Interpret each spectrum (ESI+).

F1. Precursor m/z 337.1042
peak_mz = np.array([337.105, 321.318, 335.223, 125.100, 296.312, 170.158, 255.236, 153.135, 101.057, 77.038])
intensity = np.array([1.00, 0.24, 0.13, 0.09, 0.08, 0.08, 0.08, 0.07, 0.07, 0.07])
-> Small ions: 77.038 C6H5+. Eluted at 531 s.

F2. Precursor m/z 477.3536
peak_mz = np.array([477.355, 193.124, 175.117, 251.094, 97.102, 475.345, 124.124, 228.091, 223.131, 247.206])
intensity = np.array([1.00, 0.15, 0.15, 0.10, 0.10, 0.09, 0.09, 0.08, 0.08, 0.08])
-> Ion formula probably C27H50NaO5+. This ion alone may not settle the call. Eluted at 518 s.

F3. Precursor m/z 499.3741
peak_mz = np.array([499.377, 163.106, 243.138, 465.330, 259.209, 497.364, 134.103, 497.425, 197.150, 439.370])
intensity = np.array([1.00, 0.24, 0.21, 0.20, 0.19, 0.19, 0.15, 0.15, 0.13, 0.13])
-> Ion formula probably C30H52NaO4+. This ion alone may not settle the call. Eluted at 531 s.

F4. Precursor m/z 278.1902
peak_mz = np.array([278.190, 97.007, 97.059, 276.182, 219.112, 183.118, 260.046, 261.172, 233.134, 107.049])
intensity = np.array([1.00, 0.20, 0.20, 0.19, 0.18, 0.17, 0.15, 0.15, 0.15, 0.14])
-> Ion formula C20H24N+; adduct and structure open. This scan alone may not settle the call. Eluted at 554 s.

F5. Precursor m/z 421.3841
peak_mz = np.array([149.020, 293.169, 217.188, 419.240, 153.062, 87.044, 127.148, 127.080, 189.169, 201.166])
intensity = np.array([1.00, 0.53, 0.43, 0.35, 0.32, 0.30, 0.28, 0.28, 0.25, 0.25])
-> Small ions: 127.148 C9H19+, 87.044 C4H7O2+. Eluted at 528 s.

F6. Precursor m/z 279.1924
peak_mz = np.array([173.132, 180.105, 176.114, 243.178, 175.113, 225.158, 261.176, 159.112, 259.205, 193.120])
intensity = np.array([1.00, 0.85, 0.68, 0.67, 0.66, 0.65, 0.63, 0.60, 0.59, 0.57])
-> Ion formula probably C17H27O3+. This scan alone may not settle the call. Eluted at 532 s.

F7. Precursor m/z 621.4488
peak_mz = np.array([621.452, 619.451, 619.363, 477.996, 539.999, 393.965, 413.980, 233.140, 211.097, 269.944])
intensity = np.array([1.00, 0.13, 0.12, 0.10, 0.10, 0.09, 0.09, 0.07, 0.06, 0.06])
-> Ion formula probably C38H62NaO5+. This ion alone may not settle the call. Eluted at 553 s.

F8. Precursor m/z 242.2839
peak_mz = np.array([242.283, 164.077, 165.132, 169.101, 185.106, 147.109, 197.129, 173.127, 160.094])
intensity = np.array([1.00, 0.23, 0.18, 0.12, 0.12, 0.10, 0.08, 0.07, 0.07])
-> Ion formula probably C16H36N+. Eluted at 541 s.

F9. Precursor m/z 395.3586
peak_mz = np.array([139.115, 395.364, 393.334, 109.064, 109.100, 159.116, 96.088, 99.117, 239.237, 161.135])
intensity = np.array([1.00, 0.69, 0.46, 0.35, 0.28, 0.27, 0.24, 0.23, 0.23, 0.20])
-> Small ions: 99.117 C7H15+. Eluted at 530 s.

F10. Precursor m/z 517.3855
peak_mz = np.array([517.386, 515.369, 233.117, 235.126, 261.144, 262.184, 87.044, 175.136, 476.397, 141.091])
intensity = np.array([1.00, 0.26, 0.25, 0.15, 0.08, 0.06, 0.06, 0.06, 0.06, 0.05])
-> Ion formula C30H54NaO5+; adduct and structure open. This scan alone may not settle the call. Eluted at 529 s.

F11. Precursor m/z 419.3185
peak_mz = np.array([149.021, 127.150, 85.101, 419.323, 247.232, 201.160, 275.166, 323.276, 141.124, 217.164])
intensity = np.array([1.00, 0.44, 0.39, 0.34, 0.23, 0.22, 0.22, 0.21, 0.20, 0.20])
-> Ion formula C26H43O4+; adduct and structure open. This scan alone may not settle the call. Much of the strong signal is not assigned to this ion. Eluted at 527 s.

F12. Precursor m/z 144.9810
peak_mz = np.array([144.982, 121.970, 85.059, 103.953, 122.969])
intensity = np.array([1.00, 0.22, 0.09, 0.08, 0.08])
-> Reads as inorganic or metal-containing ion. Estimated probability 0.80. Eluted at 555 s.

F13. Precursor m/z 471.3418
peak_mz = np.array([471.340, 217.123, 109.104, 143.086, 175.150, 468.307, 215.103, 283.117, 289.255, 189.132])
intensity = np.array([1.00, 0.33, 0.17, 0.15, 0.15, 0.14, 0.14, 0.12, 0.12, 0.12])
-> Ion formula probably C28H48NaO4+. This ion alone may not settle the call. Eluted at 528 s.

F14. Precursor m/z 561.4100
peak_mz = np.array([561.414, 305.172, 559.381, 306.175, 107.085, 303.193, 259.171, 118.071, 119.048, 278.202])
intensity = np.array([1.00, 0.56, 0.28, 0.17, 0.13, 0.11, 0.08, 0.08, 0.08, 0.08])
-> Ion formula probably C34H57O6+. This scan alone may not settle the call. Eluted at 533 s.

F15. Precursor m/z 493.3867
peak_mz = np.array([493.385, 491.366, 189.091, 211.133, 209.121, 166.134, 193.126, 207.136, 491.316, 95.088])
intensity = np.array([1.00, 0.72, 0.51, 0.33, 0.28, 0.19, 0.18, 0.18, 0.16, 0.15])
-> Ion formula probably C30H53O5+. This scan alone may not settle the call. Eluted at 518 s.

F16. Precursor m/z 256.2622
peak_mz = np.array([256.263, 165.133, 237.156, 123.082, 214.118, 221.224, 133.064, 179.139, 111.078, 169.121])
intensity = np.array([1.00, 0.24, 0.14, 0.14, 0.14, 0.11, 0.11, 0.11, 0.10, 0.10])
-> Ion formula probably C16H34NO+. This scan alone may not settle the call. Eluted at 551 s.

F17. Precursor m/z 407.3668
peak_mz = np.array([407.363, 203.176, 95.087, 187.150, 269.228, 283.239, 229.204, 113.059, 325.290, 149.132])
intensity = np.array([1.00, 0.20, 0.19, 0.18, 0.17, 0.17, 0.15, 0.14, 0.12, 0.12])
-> Ion formula probably C30H47+. Eluted at 519 s.

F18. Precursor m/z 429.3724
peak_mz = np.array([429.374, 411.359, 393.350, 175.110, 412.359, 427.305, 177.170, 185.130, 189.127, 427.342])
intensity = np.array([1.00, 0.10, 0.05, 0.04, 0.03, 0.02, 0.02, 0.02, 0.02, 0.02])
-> Ion formula C29H49O2+; adduct and structure open. Eluted at 515 s.

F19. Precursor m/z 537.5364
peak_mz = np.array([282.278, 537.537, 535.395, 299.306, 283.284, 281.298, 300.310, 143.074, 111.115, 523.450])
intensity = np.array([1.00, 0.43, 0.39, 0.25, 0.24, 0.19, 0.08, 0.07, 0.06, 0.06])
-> Ion formula probably C34H69N2O2+. Estimated probability 0.57. Eluted at 513 s.
Structure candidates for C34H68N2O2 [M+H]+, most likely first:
- N-[2-(hexadecanoylamino)ethyl]hexadecanamide, CCCCCCCCCCCCCCCC(=O)NCCNC(=O)CCCCCCCCCCCCCCC (0.20)
- 2-hexyl-N-[2-(2-hexyldecanoylamino)ethyl]decanamide, CCCCCCCCC(CCCCCC)C(=O)NCCNC(=O)C(CCCCCC)CCCCCCCC (0.03)
- something else (0.77)
Fragment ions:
- m/z 537.537 C34H69N2O2+ (precursor)
- m/z 299.306 C18H39N2O+
- m/z 282.278 C18H36NO+

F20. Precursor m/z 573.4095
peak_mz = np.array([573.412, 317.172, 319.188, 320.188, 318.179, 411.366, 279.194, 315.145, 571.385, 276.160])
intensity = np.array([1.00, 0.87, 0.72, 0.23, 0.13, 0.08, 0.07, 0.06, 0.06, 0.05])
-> Ion formula probably C33H58NaO6+. This scan alone may not settle the call. Estimated probability 0.75. Eluted at 530 s.
Fragment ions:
- m/z 573.412 C33H58NaO6+ (precursor)
- m/z 317.172 C17H26NaO4+

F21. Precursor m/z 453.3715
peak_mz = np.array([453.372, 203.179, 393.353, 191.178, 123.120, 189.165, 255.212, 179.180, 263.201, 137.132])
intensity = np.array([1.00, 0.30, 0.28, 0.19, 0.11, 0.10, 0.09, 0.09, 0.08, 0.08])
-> Ion formula C31H49O2+; adduct and structure open. This scan alone may not settle the call. Estimated probability 0.94. Eluted at 541 s.
Fragment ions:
- m/z 453.372 C31H49O2+ (precursor)
- m/z 393.353 C29H45+ (C2H4O2 lost)
- m/z 263.201 C17H27O2+ (C14H22 lost)
- m/z 255.212 C19H27+ (C12H22O2 lost)
- m/z 203.179 C15H23+
- m/z 191.178 C14H23+
- m/z 189.165 C14H21+
- m/z 179.180 C13H23+
- m/z 137.132 C10H17+

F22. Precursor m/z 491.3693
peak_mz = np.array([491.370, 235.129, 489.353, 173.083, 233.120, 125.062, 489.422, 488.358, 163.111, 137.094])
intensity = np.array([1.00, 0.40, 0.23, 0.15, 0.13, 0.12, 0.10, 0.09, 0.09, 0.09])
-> Ion formula probably C30H51O5+. This scan alone may not settle the call. Much of the strong signal is not assigned to this ion. Eluted at 515 s.

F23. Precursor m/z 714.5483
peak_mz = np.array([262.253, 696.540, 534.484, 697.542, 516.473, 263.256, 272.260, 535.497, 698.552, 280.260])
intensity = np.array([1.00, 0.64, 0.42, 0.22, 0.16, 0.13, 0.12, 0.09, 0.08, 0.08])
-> A weak lead: HexCer 34:2;O3, C40H75NO9, [M+H]+. Estimated probability 0.51. Eluted at 513 s.
Fragment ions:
- m/z 696.540 C40H74NO8+ (H2O lost)
- m/z 534.484 C34H64NO3+ (C6H12O6 lost)
- m/z 262.253 C18H32N+

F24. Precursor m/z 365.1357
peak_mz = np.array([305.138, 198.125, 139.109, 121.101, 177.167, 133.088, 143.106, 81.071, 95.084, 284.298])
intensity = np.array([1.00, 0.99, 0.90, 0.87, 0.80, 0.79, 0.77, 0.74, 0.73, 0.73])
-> Small ions: 121.101 C9H13+, 81.071 C6H9+. Eluted at 537 s.

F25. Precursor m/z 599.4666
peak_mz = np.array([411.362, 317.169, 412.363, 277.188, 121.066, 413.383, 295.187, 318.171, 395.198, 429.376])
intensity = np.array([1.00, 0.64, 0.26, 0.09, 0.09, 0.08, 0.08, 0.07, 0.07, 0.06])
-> Ion formula probably C38H63O5+. This scan alone may not settle the call. Estimated probability 0.72. Eluted at 556 s.
Structure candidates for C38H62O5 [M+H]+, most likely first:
- CCC(CCC(C)C1CCC2C3C(=O)C=C4CC(OC(=O)CCCCCCCC(=O)O)CCC4(C)C3CCC12C)C(C)C (in silico) (0.10)
- something else (0.90)
Fragment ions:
- m/z 411.362 C29H47O+ (C9H16O4 lost)
- m/z 121.066 C8H9O+

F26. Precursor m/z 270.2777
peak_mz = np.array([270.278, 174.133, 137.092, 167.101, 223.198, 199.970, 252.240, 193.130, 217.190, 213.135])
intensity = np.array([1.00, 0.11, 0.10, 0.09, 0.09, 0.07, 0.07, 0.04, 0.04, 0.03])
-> Ion formula probably C17H36NO+. This scan alone may not settle the call. Eluted at 531 s.

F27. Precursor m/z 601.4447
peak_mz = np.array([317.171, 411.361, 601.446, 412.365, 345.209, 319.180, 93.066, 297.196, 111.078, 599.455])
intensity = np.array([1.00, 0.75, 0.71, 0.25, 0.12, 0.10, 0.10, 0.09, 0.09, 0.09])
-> Ion formula probably C37H61O6+. Eluted at 550 s.

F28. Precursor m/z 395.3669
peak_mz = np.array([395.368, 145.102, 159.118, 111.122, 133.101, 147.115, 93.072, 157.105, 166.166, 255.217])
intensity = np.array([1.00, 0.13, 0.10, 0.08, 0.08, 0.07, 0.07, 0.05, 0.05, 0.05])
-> Ion formula probably C29H47+. Eluted at 550 s.

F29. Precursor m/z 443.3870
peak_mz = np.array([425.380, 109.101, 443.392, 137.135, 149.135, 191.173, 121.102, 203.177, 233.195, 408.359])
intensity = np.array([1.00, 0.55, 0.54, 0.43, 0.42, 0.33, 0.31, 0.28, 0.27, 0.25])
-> Small ions: 109.101 C8H13+. Eluted at 526 s.

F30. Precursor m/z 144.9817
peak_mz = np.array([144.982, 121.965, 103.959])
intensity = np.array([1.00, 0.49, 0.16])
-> Ion formula probably C5H2N2NaS+. This scan alone may not settle the call. Eluted at 522 s.

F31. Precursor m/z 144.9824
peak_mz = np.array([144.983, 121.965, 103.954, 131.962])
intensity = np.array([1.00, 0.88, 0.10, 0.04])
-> Ion formula probably C5H2N2NaS+. This scan alone may not settle the call. Eluted at 517 s.

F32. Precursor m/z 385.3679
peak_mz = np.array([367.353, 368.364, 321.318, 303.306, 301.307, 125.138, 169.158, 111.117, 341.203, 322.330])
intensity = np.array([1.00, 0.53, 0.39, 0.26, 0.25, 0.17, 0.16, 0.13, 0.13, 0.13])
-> Ion formula probably C24H49O3+. Eluted at 538 s.

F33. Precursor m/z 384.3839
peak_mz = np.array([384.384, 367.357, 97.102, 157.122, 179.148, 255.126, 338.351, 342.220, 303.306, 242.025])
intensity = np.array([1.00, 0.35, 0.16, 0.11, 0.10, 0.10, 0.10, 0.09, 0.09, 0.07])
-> A weak lead: FA 24:1, C24H46O2, [M+NH4]+. Eluted at 539 s.

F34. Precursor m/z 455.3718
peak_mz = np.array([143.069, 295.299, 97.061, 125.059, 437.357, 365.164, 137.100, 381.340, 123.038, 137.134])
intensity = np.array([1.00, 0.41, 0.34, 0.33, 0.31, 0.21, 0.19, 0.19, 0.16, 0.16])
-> Ion formula probably C27H51O5+. Eluted at 523 s.

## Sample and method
Acquired on: maXis
Sample: run type: blank
Dataset: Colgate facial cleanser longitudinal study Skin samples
